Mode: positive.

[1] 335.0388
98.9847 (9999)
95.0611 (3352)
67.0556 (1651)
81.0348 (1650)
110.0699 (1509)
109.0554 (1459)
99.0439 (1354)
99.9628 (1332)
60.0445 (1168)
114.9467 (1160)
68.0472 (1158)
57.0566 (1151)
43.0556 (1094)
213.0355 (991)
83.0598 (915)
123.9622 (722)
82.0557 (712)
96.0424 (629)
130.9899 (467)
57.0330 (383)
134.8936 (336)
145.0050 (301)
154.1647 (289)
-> Low-mass fragments fit 95.0611 C5H7N2+, 83.0598 C4H7N2+, 60.0445 C2H6NO+. No confident formula. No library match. tR 33 s.

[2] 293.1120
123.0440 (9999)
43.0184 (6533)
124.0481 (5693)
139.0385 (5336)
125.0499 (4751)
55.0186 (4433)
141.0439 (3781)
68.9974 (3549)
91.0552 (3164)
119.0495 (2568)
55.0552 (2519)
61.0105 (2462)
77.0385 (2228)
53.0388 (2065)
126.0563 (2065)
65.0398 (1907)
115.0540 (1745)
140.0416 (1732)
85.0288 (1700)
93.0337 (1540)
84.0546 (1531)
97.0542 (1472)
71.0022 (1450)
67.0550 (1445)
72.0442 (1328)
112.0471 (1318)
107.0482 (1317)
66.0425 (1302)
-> Low-mass fragments fit 115.0540 C9H7+, 91.0552 C7H7+, 85.0288 C4H5O2+, 77.0385 C6H5+, 72.0442 C3H6NO+, 67.0550 C5H7+, 55.0552 C4H7+, 55.0186 C3H3O+, 53.0388 C4H5+, 43.0184 C2H3O+. Commonly read as 91.0552 (benzyl or tropylium), though other structures fit. No confident formula. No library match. tR 157 s.

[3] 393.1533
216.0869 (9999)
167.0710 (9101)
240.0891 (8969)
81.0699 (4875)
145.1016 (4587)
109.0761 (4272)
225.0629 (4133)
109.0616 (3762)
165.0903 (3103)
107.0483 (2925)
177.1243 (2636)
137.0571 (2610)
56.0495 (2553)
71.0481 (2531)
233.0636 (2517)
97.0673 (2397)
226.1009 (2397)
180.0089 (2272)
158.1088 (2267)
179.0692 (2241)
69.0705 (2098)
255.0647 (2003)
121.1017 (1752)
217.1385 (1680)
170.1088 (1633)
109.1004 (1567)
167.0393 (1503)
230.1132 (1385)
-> Ion formula probably C16H21N6O6+. This scan alone may not settle the call. tR 158 s.
Candidates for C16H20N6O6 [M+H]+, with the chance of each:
- COC(=O)NC(C(=O)OC)C(O)Cc1c(C)nc2n(C)c3nc[nH]c3c(=O)n12 0.35
- something else 0.65
Annotated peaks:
- 56.0495 = C3H6N+
- 69.0705 = C5H9+
- 81.0699 = C6H9+
- 107.0483 = C5H5N3+•
- 109.0616 = C2H9N2O3+
- 109.0761 = C6H9N2+
- 121.1017 = C9H13+
- 145.1016 = C11H13+
- 158.1088 = C12H14+•
- 167.0710 = C9H11O3+
- 179.0692 = C8H9N3O2+•
- 216.0869 = C9H14NO5+ (C7H7N5O lost)
- 225.0629 = C8H9N4O4+ (C8H12N2O2 lost)
- 230.1132 = C9H16N3O4+ (C7H5N3O2 lost)
- 240.0891 = C12H10N5O+ (C4H11NO5 lost)

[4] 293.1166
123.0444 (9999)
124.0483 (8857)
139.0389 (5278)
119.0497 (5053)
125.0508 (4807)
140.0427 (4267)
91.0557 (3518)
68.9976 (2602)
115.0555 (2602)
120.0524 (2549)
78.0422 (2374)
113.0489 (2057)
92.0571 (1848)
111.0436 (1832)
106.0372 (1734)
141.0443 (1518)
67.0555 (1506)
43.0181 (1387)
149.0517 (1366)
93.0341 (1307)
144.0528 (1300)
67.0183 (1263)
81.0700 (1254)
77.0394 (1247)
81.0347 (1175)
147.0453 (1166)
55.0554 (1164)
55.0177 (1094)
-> Low-mass fragments fit 115.0555 C9H7+, 93.0341 C6H5O+, 81.0700 C6H9+, 81.0347 C5H5O+, 77.0394 C6H5+, 67.0183 C4H3O+, 55.0177 C3H3O+, 43.0181 C2H3O+. No confident formula. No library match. tR 159 s.

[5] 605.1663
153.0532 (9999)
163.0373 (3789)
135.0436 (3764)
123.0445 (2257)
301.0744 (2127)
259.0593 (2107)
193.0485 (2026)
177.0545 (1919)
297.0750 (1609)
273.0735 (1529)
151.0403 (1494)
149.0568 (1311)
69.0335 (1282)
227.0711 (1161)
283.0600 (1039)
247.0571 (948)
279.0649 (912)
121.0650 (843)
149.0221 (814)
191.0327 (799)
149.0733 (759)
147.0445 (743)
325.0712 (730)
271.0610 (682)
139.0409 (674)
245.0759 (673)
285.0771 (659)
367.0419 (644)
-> Ion formula probably C32H29O12+. This scan alone may not settle the call. tR 165 s.

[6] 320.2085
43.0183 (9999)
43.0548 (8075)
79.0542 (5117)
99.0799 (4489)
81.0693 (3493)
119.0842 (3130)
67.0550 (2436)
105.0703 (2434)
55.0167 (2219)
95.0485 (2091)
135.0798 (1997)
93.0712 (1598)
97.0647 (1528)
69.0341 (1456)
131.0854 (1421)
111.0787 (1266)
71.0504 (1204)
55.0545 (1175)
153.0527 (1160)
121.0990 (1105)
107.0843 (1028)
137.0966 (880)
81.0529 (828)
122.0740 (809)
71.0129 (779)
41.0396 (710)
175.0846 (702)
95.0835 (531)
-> Formula candidates: C15H30NO6+ (72% of fragment height). Under C15H30NO6+: fragment formulas: 137.0966 C9H13O+, 135.0798 C9H11O+, 131.0854 C10H11+, 105.0703 C8H9+, 99.0799 C6H11O+, 97.0647 C6H9O+, 95.0485 C6H7O+, 81.0693 C6H9+, 79.0542 C6H7+, 71.0129 C3H3O2+, 69.0341 C4H5O+, 67.0550 C5H7+, 55.0545 C4H7+, 43.0548 C3H7+, 43.0183 C2H3O+, 41.0396 C3H5+. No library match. tR 191 s.

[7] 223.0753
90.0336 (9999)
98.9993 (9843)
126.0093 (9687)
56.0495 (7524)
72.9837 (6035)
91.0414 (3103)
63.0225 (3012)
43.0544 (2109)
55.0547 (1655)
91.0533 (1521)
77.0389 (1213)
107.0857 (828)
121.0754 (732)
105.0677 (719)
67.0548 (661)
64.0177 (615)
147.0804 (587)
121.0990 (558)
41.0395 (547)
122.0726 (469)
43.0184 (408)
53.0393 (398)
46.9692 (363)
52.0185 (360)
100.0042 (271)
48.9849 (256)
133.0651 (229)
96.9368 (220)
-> Likely Acetamiprid, CC(=NC#N)N(C)Cc1ccc(Cl)nc1 (C10H11ClN4, [M+H]+). tR 198 s.
Candidates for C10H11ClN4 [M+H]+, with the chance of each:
- Acetamiprid, CC(=NC#N)N(C)Cc1ccc(Cl)nc1 0.77
- something else 0.23
Annotated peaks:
- 41.0395 = C3H5+ (C7H7ClN4 lost)
- 43.0544 = C3H7+ (C7H5ClN4 lost)
- 55.0547 = C4H7+ (C6H5ClN4 lost)
- 56.0495 = C3H6N+ (C7H6ClN3 lost)
- 63.0225 = C5H3+ (C5H9ClN4 lost)
- 64.0177 = C4H2N+ (C6H10ClN3 lost)
- 67.0548 = C5H7+ (C5H5ClN4 lost)
- 72.9837 = C3H2Cl+ (C7H10N4 lost)
- 77.0389 = C6H5+ (C4H7ClN4 lost)
- 90.0336 = C6H4N+ (C4H8ClN3 lost)
- 91.0414 = C6H5N+•
- 98.9993 = C5H4Cl+ (C5H8N4 lost)
- 107.0857 = C8H11+ (C2HClN4 lost)
- 121.0754 = C7H9N2+ (C3H3ClN2 lost)

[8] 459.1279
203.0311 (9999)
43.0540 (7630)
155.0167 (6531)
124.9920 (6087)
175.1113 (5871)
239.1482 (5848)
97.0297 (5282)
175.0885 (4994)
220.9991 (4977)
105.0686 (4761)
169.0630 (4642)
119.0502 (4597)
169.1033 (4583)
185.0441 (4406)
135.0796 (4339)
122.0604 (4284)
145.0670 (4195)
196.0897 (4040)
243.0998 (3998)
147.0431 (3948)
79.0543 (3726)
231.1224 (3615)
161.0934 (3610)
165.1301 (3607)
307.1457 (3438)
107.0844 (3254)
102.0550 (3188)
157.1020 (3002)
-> [M+Na]+ of C21H24O10; a weak lead is Phloridzin, O=C(CCc1ccc(O)cc1)c1c(O)cc(O)cc1OC1OC(CO)C(O)C(O)C1O or something close to it. This scan alone may not settle the call. tR 200 s.
Candidates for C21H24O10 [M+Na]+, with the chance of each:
- Phloridzin, O=C(CCc1ccc(O)cc1)c1c(O)cc(O)cc1OC1OC(CO)C(O)C(O)C1O 0.27
- something else 0.73
Annotated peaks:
- 43.0540 = C3H7+
- 79.0543 = C6H7+
- 119.0502 = C8H7O+
- 157.1020 = C12H13+
- 161.0934 = C9H14NaO+
- 169.0630 = C10H10NaO+
- 175.1113 = C12H15O+
- 185.0441 = C8H9O5+
- 196.0897 = C14H12O+•
- 203.0311 = C9H8NaO4+
- 231.1224 = C11H19O5+
- 243.0998 = C13H16NaO3+

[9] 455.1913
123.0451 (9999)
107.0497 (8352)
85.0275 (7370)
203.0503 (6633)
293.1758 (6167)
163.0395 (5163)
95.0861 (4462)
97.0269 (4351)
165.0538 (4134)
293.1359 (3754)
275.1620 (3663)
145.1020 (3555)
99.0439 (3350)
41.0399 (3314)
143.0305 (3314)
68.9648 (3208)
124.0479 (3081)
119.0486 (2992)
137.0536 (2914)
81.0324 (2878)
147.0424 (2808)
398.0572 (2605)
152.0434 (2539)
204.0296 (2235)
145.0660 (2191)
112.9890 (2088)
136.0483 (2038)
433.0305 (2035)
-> Precursor loses C6H10O5 to 293.1359. Low-mass fragments fit 145.1020 C11H13+, 123.0451 C7H7O2+, 107.0497 C7H7O+, 95.0861 C7H11+. No confident formula. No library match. tR 202 s.

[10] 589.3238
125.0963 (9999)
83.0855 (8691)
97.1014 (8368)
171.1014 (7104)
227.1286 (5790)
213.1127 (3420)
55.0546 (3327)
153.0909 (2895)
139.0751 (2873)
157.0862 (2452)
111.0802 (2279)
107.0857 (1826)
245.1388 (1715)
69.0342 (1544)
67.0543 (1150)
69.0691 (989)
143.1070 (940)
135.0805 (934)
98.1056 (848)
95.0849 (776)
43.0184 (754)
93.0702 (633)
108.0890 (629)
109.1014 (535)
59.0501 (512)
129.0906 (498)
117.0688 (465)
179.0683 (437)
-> Ion formula probably C29H49O12+. Another ion of the same compound would help confirm this. tR 310 s.
Annotated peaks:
- 43.0184 = C2H3O+
- 55.0546 = C4H7+
- 59.0501 = C3H7O+
- 67.0543 = C5H7+
- 69.0342 = C4H5O+
- 69.0691 = C5H9+
- 83.0855 = C6H11+
- 93.0702 = C7H9+
- 95.0849 = C7H11+
- 97.1014 = C7H13+
- 107.0857 = C8H11+
- 109.1014 = C8H13+
- 111.0802 = C7H11O+
- 125.0963 = C8H13O+
- 129.0906 = C7H13O2+
- 135.0805 = C9H11O+
- 139.0751 = C8H11O2+
- 143.1070 = C8H15O2+
- 153.0909 = C9H13O2+
- 157.0862 = C8H13O3+
- 171.1014 = C9H15O3+
- 213.1127 = C11H17O4+
- 227.1286 = C12H19O4+
- 245.1388 = C12H21O5+

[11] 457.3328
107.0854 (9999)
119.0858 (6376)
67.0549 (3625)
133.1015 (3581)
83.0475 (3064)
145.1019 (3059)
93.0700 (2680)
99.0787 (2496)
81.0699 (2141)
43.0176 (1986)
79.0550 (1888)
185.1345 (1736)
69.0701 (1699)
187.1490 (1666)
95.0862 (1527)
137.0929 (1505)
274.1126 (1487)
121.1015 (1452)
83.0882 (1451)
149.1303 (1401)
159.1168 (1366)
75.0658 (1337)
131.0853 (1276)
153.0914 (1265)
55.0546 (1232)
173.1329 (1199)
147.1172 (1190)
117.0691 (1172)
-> Ion formula probably C29H45O4+. tR 314 s.
Candidates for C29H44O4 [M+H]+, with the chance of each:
- Callystatin A, CCC(C=CC1CC=CC(=O)O1)=CC(C)CC=CC(C)=CC(C)C(=O)C(C)C(O)C(C)CC 0.46
- something else 0.54
Annotated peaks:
- 43.0176 = C2H3O+
- 55.0546 = C4H7+
- 67.0549 = C5H7+
- 69.0701 = C5H9+
- 79.0550 = C6H7+
- 81.0699 = C6H9+
- 93.0700 = C7H9+
- 95.0862 = C7H11+
- 107.0854 = C8H11+
- 119.0858 = C9H11+
- 121.1015 = C9H13+
- 131.0853 = C10H11+
- 133.1015 = C10H13+
- 145.1019 = C11H13+
- 147.1172 = C11H15+
- 153.0914 = C9H13O2+
- 159.1168 = C12H15+
- 173.1329 = C13H17+
- 187.1490 = C14H19+

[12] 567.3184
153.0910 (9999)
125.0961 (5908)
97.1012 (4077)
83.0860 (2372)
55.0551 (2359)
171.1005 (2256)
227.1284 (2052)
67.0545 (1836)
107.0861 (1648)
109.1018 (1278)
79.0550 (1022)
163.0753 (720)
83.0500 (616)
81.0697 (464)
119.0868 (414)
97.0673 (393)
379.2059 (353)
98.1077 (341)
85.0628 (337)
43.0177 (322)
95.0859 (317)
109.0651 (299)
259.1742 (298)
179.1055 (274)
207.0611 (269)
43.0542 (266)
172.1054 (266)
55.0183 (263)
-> Ion formula probably C30H47O10+. Another ion of the same compound would help confirm this. tR 321 s.
Annotated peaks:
- 55.0551 = C4H7+
- 67.0545 = C5H7+
- 79.0550 = C6H7+
- 81.0697 = C6H9+
- 83.0500 = C5H7O+
- 83.0860 = C6H11+
- 97.1012 = C7H13+
- 107.0861 = C8H11+
- 109.1018 = C8H13+
- 119.0868 = C9H11+
- 125.0961 = C8H13O+
- 153.0910 = C9H13O2+
- 163.0753 = C10H11O2+
- 227.1284 = C12H19O4+

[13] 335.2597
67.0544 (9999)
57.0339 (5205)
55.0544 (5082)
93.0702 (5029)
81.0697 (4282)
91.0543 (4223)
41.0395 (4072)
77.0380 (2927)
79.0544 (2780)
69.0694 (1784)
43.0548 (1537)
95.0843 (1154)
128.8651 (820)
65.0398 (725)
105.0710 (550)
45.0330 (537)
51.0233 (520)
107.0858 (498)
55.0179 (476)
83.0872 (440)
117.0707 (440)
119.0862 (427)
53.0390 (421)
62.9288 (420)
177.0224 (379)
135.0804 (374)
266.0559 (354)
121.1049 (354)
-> C21H35O3+; most likely C21H34O3 as [M+H]+. No structure assigned. tR 331 s.
Annotated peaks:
- 41.0395 = C3H5+
- 43.0548 = C3H7+
- 45.0330 = C2H5O+
- 51.0233 = C4H3+
- 53.0390 = C4H5+
- 55.0179 = C3H3O+
- 55.0544 = C4H7+
- 57.0339 = C3H5O+
- 67.0544 = C5H7+
- 69.0694 = C5H9+
- 77.0380 = C6H5+
- 79.0544 = C6H7+
- 81.0697 = C6H9+
- 91.0543 = C7H7+
- 93.0702 = C7H9+
- 105.0710 = C8H9+
- 107.0858 = C8H11+
- 117.0707 = C9H9+
- 119.0862 = C9H11+

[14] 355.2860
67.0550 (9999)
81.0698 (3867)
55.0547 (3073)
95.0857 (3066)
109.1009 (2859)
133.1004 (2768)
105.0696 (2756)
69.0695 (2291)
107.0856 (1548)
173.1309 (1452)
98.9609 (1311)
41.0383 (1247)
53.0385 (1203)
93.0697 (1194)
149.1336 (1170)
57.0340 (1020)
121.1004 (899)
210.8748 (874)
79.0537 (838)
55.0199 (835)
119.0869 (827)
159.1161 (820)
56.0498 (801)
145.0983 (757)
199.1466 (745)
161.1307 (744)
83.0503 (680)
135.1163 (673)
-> C21H39O4+; most likely C21H38O4 as [M+H]+. No structure assigned. tR 339 s.
Annotated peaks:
- 41.0383 = C3H5+
- 53.0385 = C4H5+
- 55.0547 = C4H7+
- 57.0340 = C3H5O+
- 67.0550 = C5H7+
- 69.0695 = C5H9+
- 79.0537 = C6H7+
- 81.0698 = C6H9+
- 83.0503 = C5H7O+
- 93.0697 = C7H9+
- 95.0857 = C7H11+
- 105.0696 = C8H9+
- 107.0856 = C8H11+
- 109.1009 = C8H13+
- 135.1163 = C10H15+
- 149.1336 = C11H17+

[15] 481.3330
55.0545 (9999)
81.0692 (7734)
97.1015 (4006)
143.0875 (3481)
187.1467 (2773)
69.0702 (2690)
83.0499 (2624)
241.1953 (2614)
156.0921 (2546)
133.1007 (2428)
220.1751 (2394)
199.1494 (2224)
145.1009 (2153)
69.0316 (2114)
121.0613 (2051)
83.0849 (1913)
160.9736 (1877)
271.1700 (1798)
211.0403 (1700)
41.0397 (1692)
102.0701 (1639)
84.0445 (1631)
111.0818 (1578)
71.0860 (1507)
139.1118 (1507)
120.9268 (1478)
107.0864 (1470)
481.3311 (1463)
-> Ion formula probably C31H45O4+. Another ion of the same compound would help confirm this. tR 388 s.
Annotated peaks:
- 55.0545 = C4H7+
- 69.0702 = C5H9+
- 71.0860 = C5H11+
- 81.0692 = C6H9+
- 83.0499 = C5H7O+
- 83.0849 = C6H11+
- 97.1015 = C7H13+
- 107.0864 = C8H11+
- 133.1007 = C10H13+
- 139.1118 = C9H15O+
- 145.1009 = C11H13+
- 199.1494 = C15H19+
- 211.0403 = C13H7O3+
- 241.1953 = C18H25+
- 271.1700 = C18H23O2+
- 481.3311 = precursor

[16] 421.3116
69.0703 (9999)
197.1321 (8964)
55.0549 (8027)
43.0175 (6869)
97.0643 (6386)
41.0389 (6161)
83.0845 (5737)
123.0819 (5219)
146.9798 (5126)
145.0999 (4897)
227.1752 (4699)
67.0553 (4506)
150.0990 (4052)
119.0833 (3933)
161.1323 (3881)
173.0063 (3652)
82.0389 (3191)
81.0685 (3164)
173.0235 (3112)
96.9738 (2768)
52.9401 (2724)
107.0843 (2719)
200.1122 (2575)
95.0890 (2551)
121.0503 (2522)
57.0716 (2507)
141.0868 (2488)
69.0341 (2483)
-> Low-mass fragments fit 161.1323 C12H17+, 69.0703 C5H9+, 69.0341 C4H5O+, 67.0553 C5H7+, 55.0549 C4H7+, 43.0175 C2H3O+, 41.0389 C3H5+. No confident formula. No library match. tR 389 s.

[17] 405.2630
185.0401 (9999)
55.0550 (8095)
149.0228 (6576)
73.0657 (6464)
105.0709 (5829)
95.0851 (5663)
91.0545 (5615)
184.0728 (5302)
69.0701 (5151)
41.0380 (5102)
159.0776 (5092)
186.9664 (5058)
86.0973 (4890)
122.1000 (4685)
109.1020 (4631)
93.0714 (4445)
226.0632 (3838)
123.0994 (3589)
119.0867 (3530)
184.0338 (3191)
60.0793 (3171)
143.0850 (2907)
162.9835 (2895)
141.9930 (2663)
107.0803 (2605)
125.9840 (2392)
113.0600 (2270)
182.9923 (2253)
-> Low-mass fragments fit 119.0867 C9H11+, 109.1020 C8H13+, 105.0709 C8H9+, 95.0851 C7H11+, 91.0545 C7H7+, 86.0973 C5H12N+, 73.0657 C4H9O+, 69.0701 C5H9+, 55.0550 C4H7+, 41.0380 C3H5+. Commonly read as 91.0545 (benzyl or tropylium), though other structures fit. No confident formula. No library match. tR 419 s.

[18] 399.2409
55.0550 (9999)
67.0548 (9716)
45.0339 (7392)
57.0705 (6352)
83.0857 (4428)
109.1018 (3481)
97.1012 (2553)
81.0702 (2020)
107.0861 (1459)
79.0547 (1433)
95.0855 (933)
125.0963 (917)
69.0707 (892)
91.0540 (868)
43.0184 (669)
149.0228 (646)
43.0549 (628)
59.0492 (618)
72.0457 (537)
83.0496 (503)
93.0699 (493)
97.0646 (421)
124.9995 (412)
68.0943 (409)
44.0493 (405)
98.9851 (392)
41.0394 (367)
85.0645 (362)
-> Ion formula probably C21H35O7+. This spectrum alone may not be enough to confirm it. tR 438 s.
Annotated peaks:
- 43.0184 = C2H3O+
- 43.0549 = C3H7+
- 45.0339 = C2H5O+
- 55.0550 = C4H7+
- 57.0705 = C4H9+
- 59.0492 = C3H7O+
- 67.0548 = C5H7+
- 69.0707 = C5H9+
- 79.0547 = C6H7+
- 81.0702 = C6H9+
- 83.0496 = C5H7O+
- 83.0857 = C6H11+
- 91.0540 = C7H7+
- 93.0699 = C7H9+
- 95.0855 = C7H11+
- 97.0646 = C6H9O+
- 97.1012 = C7H13+
- 107.0861 = C8H11+
- 109.1018 = C8H13+
- 125.0963 = C8H13O+
- 149.0228 = C8H5O3+

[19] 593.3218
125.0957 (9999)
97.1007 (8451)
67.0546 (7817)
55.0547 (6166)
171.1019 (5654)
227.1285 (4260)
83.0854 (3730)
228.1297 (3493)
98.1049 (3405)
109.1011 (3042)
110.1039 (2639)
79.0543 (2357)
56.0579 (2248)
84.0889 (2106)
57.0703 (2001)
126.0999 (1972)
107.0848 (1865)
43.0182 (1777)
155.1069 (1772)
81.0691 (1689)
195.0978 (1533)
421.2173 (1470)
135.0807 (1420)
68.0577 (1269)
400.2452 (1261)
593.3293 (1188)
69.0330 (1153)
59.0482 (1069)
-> Low-mass fragments fit 109.1011 C8H13+, 97.1007 C7H13+, 83.0854 C6H11+, 79.0543 C6H7+, 67.0546 C5H7+, 57.0703 C4H9+, 55.0547 C4H7+, 43.0182 C2H3O+. No confident formula. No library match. tR 448 s.

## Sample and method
Run type: pooled QC
Method: positive ESI, C18, iterative data-dependent MS/MS, collision energy 40 eV
Dataset: Apple Fruit Methanolic Extraction of Metabolites - Data Dependent LC-MSMS
Repository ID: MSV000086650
